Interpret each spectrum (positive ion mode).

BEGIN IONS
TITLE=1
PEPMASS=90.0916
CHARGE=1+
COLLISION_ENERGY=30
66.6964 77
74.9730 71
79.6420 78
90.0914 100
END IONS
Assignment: Ion formula C4H12NO+; adduct and structure open. This scan alone may not settle the call. Much of the strong signal is not assigned to this ion. Retention time: 730 s.

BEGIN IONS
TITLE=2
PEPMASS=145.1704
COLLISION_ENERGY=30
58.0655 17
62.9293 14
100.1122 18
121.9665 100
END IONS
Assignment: Tentative composition C8H21N2+. Much of the strong signal is not assigned to this ion. The spectrum may be mixed. Retention time: 730 s.

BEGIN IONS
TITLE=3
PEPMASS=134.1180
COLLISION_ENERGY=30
50.3446 7
54.6361 8
57.4567 8
71.1652 8
72.0810 100 C4H10N+
92.9010 10
105.8779 10
111.2550 10
END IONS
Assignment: C6H16NO2+; most likely C6H15NO2 as [M+H]+. No structure assigned. Retention time: 731 s.
Chance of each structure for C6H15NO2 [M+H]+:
- 2-(2-(Dimethylamino)ethoxy)ethanol, CN(C)CCOCCO, p=0.13
- something else, p=0.87

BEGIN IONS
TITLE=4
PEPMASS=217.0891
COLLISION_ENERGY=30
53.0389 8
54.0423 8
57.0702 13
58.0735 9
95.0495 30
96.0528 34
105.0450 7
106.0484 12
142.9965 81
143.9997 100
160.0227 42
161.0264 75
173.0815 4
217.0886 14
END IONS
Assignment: Reads as magnesium adduct ion (MgC4H16N3O4Na+). Retention time: 731 s.

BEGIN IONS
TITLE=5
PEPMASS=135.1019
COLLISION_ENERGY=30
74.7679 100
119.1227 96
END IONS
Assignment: Ion formula C6H15O3+; adduct and structure open. This scan alone may not settle the call. Much of the strong signal is not assigned to this ion. Retention time: 731 s.

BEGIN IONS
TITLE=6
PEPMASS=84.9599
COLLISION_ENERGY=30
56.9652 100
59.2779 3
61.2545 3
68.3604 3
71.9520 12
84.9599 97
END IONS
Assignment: Reads as inorganic or metal-containing ion. This scan alone may not settle the call. Retention time: 732 s.

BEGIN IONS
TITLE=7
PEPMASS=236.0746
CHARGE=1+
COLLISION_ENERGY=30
50.4089 5
141.0007 28 C6H5O2S+
178.8022 6
219.0480 100 C12H11O2S+
END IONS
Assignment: Ion formula C12H14NO2S+; adduct and structure open. Retention time: 732 s.

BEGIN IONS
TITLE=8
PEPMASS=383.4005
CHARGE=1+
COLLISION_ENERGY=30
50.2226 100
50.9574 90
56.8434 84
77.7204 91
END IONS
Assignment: Tentative composition C24H51N2O+. This scan alone may not settle the call. Much of the strong signal is not assigned to this ion. Retention time: 733 s.

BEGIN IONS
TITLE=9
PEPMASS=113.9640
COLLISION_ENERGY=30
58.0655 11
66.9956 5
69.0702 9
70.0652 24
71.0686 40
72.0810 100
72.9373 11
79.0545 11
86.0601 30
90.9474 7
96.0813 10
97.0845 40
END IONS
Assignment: No confident formula. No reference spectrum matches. The spectrum may be mixed. Retention time: 733 s.

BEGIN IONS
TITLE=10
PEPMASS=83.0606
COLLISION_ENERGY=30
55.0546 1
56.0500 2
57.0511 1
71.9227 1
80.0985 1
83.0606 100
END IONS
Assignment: C4H7N2+; most likely C4H6N2 as [M+H]+. No structure assigned. Retention time: 733 s.

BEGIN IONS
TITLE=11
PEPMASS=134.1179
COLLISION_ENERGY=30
53.3441 8
66.6226 8
68.0721 8
72.0810 100 C4H10N+
73.2779 7
89.9504 9
92.4309 11
106.7141 9
END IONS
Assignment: C6H16NO2+; most likely C6H15NO2 as [M+H]+. No structure assigned. Retention time: 734 s.

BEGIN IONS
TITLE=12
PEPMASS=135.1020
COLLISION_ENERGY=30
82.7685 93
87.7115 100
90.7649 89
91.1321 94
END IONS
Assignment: Ion formula C6H15O3+; adduct and structure open. This scan alone may not settle the call. Much of the strong signal is not assigned to this ion. Retention time: 735 s.

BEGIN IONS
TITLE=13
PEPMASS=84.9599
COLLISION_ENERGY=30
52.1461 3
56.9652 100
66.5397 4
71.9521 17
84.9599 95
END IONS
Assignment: Reads as inorganic or metal-containing ion. Retention time: 736 s.

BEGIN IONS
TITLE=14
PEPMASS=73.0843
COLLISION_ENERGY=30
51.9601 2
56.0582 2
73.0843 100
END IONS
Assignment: Ion formula C4H10N+; adduct and structure open. What was isolated is the M+1 isotope of that ion. Retention time: 736 s.

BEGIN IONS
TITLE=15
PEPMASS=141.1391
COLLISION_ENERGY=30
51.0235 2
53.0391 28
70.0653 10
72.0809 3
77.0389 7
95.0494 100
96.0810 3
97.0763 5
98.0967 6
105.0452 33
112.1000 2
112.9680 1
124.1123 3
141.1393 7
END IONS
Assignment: C8H17N2+; most likely C8H16N2 as [M+H]+. No structure assigned. Much of the strong signal is not assigned to this ion. The spectrum may be mixed. Retention time: 736 s.

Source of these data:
Acquired on: Thermo Q Exactive Plus Orbitrap
Method: HILIC, positive mode
Run type: pooled QC
Run details: material: Jejunum
Project: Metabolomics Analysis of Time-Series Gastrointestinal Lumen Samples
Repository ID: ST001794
